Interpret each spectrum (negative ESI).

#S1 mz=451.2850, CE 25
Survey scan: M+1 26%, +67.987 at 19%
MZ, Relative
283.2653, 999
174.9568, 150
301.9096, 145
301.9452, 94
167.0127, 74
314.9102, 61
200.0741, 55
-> Tentatively CCCCCCCCCCCCCCCCCC(=O)OCC(O)COP(=O)(O)OC or a related isomer (C22H45O7P, [M-H]-). Class: Glycerophospholipids. A better scan would help confirm this. Estimated probability 0.67. Retention 148 s.
Structure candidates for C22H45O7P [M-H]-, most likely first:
- CCCCCCCCCCCCCCCCCC(=O)OCC(O)COP(=O)(O)OC, p=0.67
- none of these, p=0.33
Assigned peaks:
- 167.0127 = C4H8O5P-
- 283.2653 = C18H35O2-

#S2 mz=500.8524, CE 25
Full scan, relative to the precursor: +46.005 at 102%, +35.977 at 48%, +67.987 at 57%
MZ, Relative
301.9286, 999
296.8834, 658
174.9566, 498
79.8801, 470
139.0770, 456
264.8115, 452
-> Reads as inorganic or metal-containing ion. Estimated probability 0.65. Retention 152 s.

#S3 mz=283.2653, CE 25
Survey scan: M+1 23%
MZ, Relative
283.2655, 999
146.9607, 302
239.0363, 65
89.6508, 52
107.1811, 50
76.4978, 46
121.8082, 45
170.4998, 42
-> Best ion formula, uncertain: C18H35O2-. A better scan would help confirm this. Retention 157 s.

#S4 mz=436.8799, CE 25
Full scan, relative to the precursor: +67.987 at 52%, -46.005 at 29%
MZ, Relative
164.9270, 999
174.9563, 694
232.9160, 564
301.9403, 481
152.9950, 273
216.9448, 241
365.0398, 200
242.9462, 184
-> Reads as inorganic or metal-containing ion. Estimated probability 0.80. Retention 159 s.

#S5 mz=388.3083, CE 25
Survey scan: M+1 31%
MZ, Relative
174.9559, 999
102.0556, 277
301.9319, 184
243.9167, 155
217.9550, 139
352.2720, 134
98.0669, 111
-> Best ion formula, uncertain: C21H42NO5-. This ion alone may not settle the call. Much of the strong signal is not assigned to this ion. Retention 161 s.

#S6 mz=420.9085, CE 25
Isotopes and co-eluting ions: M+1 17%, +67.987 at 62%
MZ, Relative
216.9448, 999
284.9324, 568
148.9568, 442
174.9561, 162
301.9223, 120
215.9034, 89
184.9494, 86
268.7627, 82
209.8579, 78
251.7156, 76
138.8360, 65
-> Reads as inorganic or metal-containing ion. Estimated probability 0.80. Retention 165 s.

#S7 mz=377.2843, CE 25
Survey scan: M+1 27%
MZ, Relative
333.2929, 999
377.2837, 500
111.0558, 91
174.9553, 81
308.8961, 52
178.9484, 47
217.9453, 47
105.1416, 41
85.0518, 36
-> Ranked ion formulas (unconfirmed): C20H42O4P- (38% of fragment height). If right, neutral C20H43O4P, [M-H]-. Retention 165 s.

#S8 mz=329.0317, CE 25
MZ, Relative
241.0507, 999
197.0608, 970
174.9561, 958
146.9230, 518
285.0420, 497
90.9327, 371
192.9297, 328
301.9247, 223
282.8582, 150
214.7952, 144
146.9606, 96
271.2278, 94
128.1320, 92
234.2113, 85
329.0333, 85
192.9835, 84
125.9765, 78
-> C16H9O8-; most likely C16H10O8 as [M-H]-. No structure assigned. Much of the strong signal is not assigned to this ion. The spectrum may be mixed. Retention 168 s.

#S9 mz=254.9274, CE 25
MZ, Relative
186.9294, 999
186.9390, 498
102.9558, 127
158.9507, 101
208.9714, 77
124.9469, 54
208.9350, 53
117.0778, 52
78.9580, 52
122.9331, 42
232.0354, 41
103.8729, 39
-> Reads as inorganic or metal-containing ion. Estimated probability 0.80. The spectrum may be mixed. Retention 170 s.

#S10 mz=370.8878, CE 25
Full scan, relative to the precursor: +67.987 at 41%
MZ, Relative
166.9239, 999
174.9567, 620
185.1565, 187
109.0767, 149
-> Reads as inorganic or metal-containing ion. Estimated probability 0.65. Retention 171 s.

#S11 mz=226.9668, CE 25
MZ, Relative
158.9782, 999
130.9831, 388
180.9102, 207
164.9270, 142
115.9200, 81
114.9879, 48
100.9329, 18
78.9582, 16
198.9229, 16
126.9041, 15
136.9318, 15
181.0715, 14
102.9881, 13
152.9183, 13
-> Reads as inorganic or metal-containing ion. Estimated probability 0.80. The spectrum may be mixed. Retention 172 s.

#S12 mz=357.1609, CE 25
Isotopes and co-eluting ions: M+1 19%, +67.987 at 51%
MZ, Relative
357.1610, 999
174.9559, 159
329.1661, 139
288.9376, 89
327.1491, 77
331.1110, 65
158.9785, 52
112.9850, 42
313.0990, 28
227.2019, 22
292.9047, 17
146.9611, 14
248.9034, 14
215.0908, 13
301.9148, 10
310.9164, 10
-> Losses from the precursor: CO to 329.1661, CH2O to 327.1491. Retention 173 s.

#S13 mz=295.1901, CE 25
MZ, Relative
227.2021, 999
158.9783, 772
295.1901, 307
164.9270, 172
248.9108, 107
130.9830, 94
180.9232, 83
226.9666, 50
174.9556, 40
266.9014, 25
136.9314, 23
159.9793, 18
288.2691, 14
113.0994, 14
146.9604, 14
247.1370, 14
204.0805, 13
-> Best ion formula, uncertain: C17H27O4-. The spectrum may be mixed. Retention 173 s.

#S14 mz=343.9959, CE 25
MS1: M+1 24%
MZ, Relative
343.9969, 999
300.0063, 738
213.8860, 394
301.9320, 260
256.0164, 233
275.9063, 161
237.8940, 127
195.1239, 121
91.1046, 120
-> Best ion formula, uncertain: C14H6ClF3NO4-. Retention 177 s.

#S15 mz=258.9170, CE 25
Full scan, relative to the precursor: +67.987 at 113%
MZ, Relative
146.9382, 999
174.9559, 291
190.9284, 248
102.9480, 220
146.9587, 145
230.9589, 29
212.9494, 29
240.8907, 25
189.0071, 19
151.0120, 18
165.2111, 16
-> Reads as inorganic or metal-containing ion. Estimated probability 0.80. Retention 178 s.

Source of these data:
Sample origin: Homo sapiens
Mass spectrometer: ABI Sciex 6600 TripleTOF
Strain: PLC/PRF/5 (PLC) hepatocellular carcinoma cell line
Material: Cultured cells
Genotype: wild type
Sample: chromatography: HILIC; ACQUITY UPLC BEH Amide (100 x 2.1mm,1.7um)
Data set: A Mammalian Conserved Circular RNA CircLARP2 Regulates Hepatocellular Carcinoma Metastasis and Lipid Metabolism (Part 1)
